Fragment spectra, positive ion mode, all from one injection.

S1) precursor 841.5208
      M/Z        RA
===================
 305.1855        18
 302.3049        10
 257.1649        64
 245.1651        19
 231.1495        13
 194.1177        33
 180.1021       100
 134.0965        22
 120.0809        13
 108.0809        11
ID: By mass alone: 134.0965 C9H12N+, 120.0809 C8H10N+, 108.0809 C7H10N+. tR 306 s.

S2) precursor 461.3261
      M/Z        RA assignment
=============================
 165.0911        62 C10H13O2+
 161.1326        78 C12H17+
 133.1012        61
 119.0856        68  C9H11+
 107.0856        51  C8H11+
 105.0700        49   C8H9+
  95.0856        86  C7H11+
  93.0700        69   C7H9+
  81.0701       100   C6H9+
  69.0702        61   C5H9+
ID: The ion is C28H45O5+. This scan alone may not settle the call. tR 307 s.

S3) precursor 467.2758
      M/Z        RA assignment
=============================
 449.2660         9 C22H42O7P+
 313.2732       100 C19H37O3+
 155.0105        53 C3H8O5P+
 109.1012         9  C8H13+
  98.9842        14  H4O4P+
  95.0856        16  C7H11+
  85.1013        12  C6H13+
  81.0701        11   C6H9+
  71.0859        18  C5H11+
  57.0704        21   C4H9+
ID: Tentative composition C22H44O8P+. Likely class: Glycerophospholipids. tR 308 s.

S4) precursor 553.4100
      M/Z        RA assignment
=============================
 133.1013        32
 121.1012        52
 109.1013        49  C8H13+
 107.0856        38  C8H11+
  99.0805        42 C6H11O+
  95.0856        91  C7H11+
  93.0700        44   C7H9+
  81.0701       100   C6H9+
  69.0703        36   C5H9+
  67.0546        49   C5H7+
ID: Tentative composition C32H57O7+. Another ion of the same compound would help confirm this. tR 309 s.

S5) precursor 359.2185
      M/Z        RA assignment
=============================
 359.2199       100 C20H32NaO4+ precursor
 135.1169         6
 133.1013         5
 121.1013         8
 119.0856         5  C9H11+
 109.1013         8  C8H13+
 107.0856         6  C8H11+
  95.0856        11  C7H11+
  93.0700         5   C7H9+
  81.0701        10   C6H9+
ID: Tentative composition C20H32NaO4+. tR 310 s.

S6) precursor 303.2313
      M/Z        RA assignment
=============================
 303.2313        90 C20H31O2+ precursor
 284.2943        87
 229.1951        65 C17H25+
 189.1638        65 C14H21+
 161.1326        55 C12H17+
 121.1012        98
 119.0856        48  C9H11+
  95.0856        71  C7H11+
  81.0701        70   C6H9+
  60.0449       100
ID: The ion is C20H31O2+. tR 310 s.

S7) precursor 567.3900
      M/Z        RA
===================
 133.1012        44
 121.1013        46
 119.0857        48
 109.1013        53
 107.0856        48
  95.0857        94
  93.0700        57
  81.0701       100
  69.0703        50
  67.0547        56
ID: By mass alone: 119.0857 C9H11+, 109.1013 C8H13+, 107.0856 C8H11+, 95.0857 C7H11+, 93.0700 C7H9+, 81.0701 C6H9+, 69.0703 C5H9+, 67.0547 C5H7+. tR 310 s.

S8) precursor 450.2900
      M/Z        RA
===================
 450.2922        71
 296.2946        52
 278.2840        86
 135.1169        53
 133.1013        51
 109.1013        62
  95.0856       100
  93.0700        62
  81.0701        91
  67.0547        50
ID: Candidate ion formulas, none certain: C22H44NO6S+, score 0.20. By mass alone: 109.1013 C8H13+, 95.0856 C7H11+, 93.0700 C7H9+, 81.0701 C6H9+, 67.0547 C5H7+. tR 311 s.

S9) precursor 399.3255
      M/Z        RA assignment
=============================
 199.0731        19
 191.1068        22 C12H15O2+
 177.0912        37 C11H13O2+
 163.0756        17 C10H11O2+
 137.0599       100 C8H9O2+
 109.1013        17  C8H13+
  95.0856        25  C7H11+
  83.0857        18  C6H11+
  81.0701        21   C6H9+
  57.0704        26   C4H9+
ID: Ion C27H43O2+, likely [M+H]+ of C27H42O2; structure open. Likely class: Prenol lipids. tR 316 s.
Ranked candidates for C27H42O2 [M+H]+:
CC(C)=CCCC(C)=CCCC(C)CCCC1(C)CCc2cc(O)cc(C)c2O1: 0.30
not listed: 0.70

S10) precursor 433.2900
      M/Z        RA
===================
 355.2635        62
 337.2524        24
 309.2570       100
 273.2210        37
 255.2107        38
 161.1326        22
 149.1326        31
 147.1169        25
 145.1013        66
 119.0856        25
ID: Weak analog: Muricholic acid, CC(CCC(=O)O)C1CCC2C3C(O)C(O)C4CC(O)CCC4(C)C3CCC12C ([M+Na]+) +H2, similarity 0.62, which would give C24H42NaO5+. Candidate ion formulas, none certain: C25H41N2O2S+, score 0.18. By mass alone: 161.1326 C12H17+, 149.1326 C11H17+, 145.1013 C11H13+, 119.0856 C9H11+. tR 316 s.

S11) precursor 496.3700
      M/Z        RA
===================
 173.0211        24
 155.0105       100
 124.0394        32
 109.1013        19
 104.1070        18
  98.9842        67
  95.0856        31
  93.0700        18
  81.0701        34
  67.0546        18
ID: By mass alone: 109.1013 C8H13+, 104.1070 C5H14NO+, 95.0856 C7H11+, 93.0700 C7H9+, 81.0701 C6H9+, 67.0546 C5H7+. Possible markers: 104.1070 (choline). tR 316 s.

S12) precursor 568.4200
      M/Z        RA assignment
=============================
 133.1012        44
 121.1012        52
 119.0856        44  C9H11+
 109.1013        55  C8H13+
 107.0856        48  C8H11+
  95.0856        94  C7H11+
  93.0700        58   C7H9+
  81.0701       100   C6H9+
  69.0703        42   C5H9+
  67.0546        56   C5H7+
ID: Tentative composition C32H58NO7+. tR 317 s.

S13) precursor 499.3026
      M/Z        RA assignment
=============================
 327.2893       100 C20H39O3+
 155.0105        17 C3H8O5P+
 109.1013         9  C8H13+
  98.9842         9  H4O4P+
  95.0856        17  C7H11+
  85.1013        10  C6H13+
  83.0857         7  C6H11+
  81.0701        12   C6H9+
  71.0859        14  C5H11+
  57.0704        15   C4H9+
ID: A weak lead: LPG 17:0, C23H47O9P, [M+H]+. tR 317 s.

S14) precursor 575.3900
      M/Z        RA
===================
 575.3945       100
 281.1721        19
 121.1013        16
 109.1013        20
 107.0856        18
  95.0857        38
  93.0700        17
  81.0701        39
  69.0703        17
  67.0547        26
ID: Candidate ion formulas, none certain: C29H55N2O9+, score 0.40. By mass alone: 109.1013 C8H13+, 107.0856 C8H11+, 95.0857 C7H11+, 93.0700 C7H9+, 81.0701 C6H9+, 69.0703 C5H9+, 67.0547 C5H7+. tR 318 s.

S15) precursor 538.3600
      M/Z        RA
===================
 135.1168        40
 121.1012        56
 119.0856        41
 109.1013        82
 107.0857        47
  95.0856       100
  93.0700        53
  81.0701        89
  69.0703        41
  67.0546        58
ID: Candidate ion formulas, none certain: C26H52NO10+, score 0.28. By mass alone: 119.0856 C9H11+, 109.1013 C8H13+, 107.0857 C8H11+, 95.0856 C7H11+, 93.0700 C7H9+, 81.0701 C6H9+, 69.0703 C5H9+, 67.0546 C5H7+. tR 318 s.

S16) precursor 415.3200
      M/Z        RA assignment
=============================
 326.2688        82
 298.2736        36
 280.2631        45
 251.2369        42 C17H31O+
 165.0912        77 C10H13O2+
 147.0765        72
 109.1012        30  C8H13+
  95.0856        40  C7H11+
  90.0550       100
  81.0701        39   C6H9+
ID: The ion is C27H43O3+. Likely class: Steroids and steroid derivatives. This scan alone may not settle the call. tR 318 s.

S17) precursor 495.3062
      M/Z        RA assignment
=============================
 229.0475        14 C6H14O7P+
 173.0211        25 C3H10O6P+
 155.0105       100 C3H8O5P+
 109.1013         8  C8H13+
  98.9842        56  H4O4P+
  95.0856        12  C7H11+
  83.0857         6  C6H11+
  81.0701        12   C6H9+
  69.0703         6   C5H9+
  67.0546         6   C5H7+
ID: Ion C24H48O8P+, likely [M+H]+ of C24H47O8P; structure open. Likely class: Glycerophospholipids. tR 319 s.

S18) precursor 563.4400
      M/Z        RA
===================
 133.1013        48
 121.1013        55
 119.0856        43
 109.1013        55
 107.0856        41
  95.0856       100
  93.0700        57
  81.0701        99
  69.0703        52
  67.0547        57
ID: Candidate ion formulas, none certain: C33H59N2O5+, score 0.14; C31H64O6P+, score 0.13. By mass alone: 119.0856 C9H11+, 109.1013 C8H13+, 107.0856 C8H11+, 95.0856 C7H11+, 93.0700 C7H9+, 81.0701 C6H9+, 69.0703 C5H9+, 67.0547 C5H7+. tR 319 s.

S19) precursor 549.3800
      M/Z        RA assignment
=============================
 549.3774       100 C32H53O7+ precursor
 258.1680        64
 257.1650       100
 180.1021        40
 121.1013        39
 109.1013        41  C8H13+
 107.0856        39  C8H11+
  95.0856        69  C7H11+
  93.0700        40   C7H9+
  81.0701        73   C6H9+
ID: Tentative composition C32H53O7+. Another ion of the same compound would help confirm this. tR 320 s.

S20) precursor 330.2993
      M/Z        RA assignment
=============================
 312.2890       100 C19H38NO2+
 311.3133        21
 270.2791        24 C17H36NO+
 252.2686        43 C17H34N+
 109.1013        20  C8H13+
  95.0856        39  C7H11+
  83.0857        15  C6H11+
  81.0701        31   C6H9+
  67.0546        21   C5H7+
  60.0449        56 C2H6NO+
ID: Ion C19H40NO3+, likely [M+H]+ of C19H39NO3; structure open. tR 320 s.

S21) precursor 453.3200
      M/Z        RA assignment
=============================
 298.3099        44
 280.2995       100
 135.1169        61
 133.1012        39
 121.1012        39
 109.1013        39  C8H13+
 107.0856        42  C8H11+
  95.0856        66  C7H11+
  93.0700        56   C7H9+
  81.0701        62   C6H9+
ID: Tentative composition C26H45O6+. tR 321 s.

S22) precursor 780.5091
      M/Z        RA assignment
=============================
 291.2314        15 C19H31O2+
 247.2057        13 C17H27O+
 184.0734        11 C9H12O4+•
 133.0860        17
 103.0391       100 C4H7O3+
  89.0598        25 C4H9O2+
  87.0442        37 C4H7O2+
  85.1014        15  C6H13+
  71.0859        26  C5H11+
  57.0704        13   C4H9+
ID: Tentatively CCCCCCCCCc1ccc(OCCOCCOCCOCCOCCOCCOCCOCCOCCOCCOCCOCC(=O)O)cc1 or a related isomer (C39H70O14, [M+NH4]+). Likely class: Phenol ethers. tR 321 s.
Ranked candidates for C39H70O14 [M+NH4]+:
CCCCCCCCCc1ccc(OCCOCCOCCOCCOCCOCCOCCOCCOCCOCCOCCOCC(=O)O)cc1: 0.43
CCC(C)CCC(CC)c1ccc(OCCOCCOCCOCCOCCOCCOCCOCCOCCOCCOCCOCC(=O)O)cc1: 0.06
not listed: 0.51

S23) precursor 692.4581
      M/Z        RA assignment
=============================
 291.2316        16 C19H31O2+
 247.2057        13 C17H27O+
 133.0860        13
 131.0704        13 C6H11O3+
 103.0390       100 C4H7O3+
  89.0598        20 C4H9O2+
  87.0442        43 C4H7O2+
  85.1013        15  C6H13+
  71.0859        25  C5H11+
  57.0704        12   C4H9+
ID: Tentatively CCCCCCCCCc1ccc(OCCOCCOCCOCCOCCOCCOCCOCCOCCOCC(=O)O)cc1 or a related isomer (C35H62O12, [M+NH4]+). tR 321 s.
Ranked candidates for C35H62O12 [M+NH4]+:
CCCCCCCCCc1ccc(OCCOCCOCCOCCOCCOCCOCCOCCOCCOCC(=O)O)cc1: 0.42
CCC(C)CCC(CC)c1ccc(OCCOCCOCCOCCOCCOCCOCCOCCOCCOCC(=O)O)cc1: 0.06
not listed: 0.52

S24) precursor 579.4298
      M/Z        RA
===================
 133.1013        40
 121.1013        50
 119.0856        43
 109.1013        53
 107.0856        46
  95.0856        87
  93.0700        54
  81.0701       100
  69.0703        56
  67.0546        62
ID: Ion C30H60NO9+, likely [M+NH4]+ of C30H56O9; structure open. What was isolated is the M+1 isotope of that ion. tR 322 s.

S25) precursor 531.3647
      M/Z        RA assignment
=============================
 531.3658       100 C32H51O6+ precursor
 513.3554        15 C32H49O5+
 216.0759        14
 121.1012         7
 109.1012         7  C8H13+
  95.0856        12  C7H11+
  93.0700         7   C7H9+
  81.0701        13   C6H9+
  69.0702         7   C5H9+
  67.0546         7   C5H7+
ID: Tentative composition C32H51O6+. This scan alone may not settle the call. tR 322 s.

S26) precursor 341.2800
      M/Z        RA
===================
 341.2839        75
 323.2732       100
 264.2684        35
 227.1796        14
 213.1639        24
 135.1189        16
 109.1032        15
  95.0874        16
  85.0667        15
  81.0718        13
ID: Not annotated. tR 323 s.

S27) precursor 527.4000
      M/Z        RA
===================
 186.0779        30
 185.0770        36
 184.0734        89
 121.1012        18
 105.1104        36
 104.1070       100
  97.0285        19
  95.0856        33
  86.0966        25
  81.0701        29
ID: By mass alone: 104.1070 C5H14NO+, 95.0856 C7H11+, 86.0966 C5H12N+, 81.0701 C6H9+. Possible markers: 104.1070 (choline). tR 324 s.

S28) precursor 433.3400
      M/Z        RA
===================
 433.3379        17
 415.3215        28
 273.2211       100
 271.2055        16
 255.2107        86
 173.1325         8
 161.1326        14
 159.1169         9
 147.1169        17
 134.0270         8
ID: By mass alone: 173.1325 C13H17+, 161.1326 C12H17+, 159.1169 C12H15+. tR 325 s.

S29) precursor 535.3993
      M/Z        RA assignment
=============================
 121.1012        46
 119.0856        34  C9H11+
 109.1012        49  C8H13+
 107.0855        41  C8H11+
  99.0804        33 C6H11O+
  95.0856        95  C7H11+
  93.0699        52   C7H9+
  81.0701       100   C6H9+
  69.0702        40   C5H9+
  67.0546        57   C5H7+
ID: Ion C32H55O6+, likely [M+H]+ of C32H54O6; structure open. tR 327 s.
Ranked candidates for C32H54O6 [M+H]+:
C=CC=CC(C)C1OC(=O)CCC=CC(C)C(O)CC(O)C=CC(C)C(O)C(C)CC(C)CCC(O)C1C: 0.21
C=CC=CC(C)C(O)C(C)C1CCC(C)CC(C)C(O)C(C)C=CC(O)CC(O)C(C)C=CCCC(=O)O1: 0.03
not listed: 0.76

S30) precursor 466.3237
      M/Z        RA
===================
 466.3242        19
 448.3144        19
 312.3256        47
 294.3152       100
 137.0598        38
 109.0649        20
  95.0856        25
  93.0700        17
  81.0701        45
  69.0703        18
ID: Neutral losses: H2O to 448.3144. By mass alone: 95.0856 C7H11+, 93.0700 C7H9+, 81.0701 C6H9+, 69.0703 C5H9+. tR 327 s.

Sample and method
MS platform: Q Exactive
Sample metadata: run type: blank; method: C18 positive ESI, Q Exactive
Project: Amerindians UrbanizationGradient
MassIVE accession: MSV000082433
